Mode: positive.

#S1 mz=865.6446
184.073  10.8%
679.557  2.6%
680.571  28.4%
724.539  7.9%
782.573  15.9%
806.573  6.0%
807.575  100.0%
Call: Best ion formula, uncertain: C49H90N2O8P+. RT 372 s.
Peak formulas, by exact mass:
- 807.575: C46H82NO8P+•
- 806.573: C46H81NO8P+
- 680.571: C41H79NO4P+
- 184.073: C5H15NO4P+

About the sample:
Organism: Mus musculus
Strain: C57BL/6
Treatment: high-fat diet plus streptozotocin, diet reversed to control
Material: dorsal root ganglia
Time: 24 weeks of age
Dataset: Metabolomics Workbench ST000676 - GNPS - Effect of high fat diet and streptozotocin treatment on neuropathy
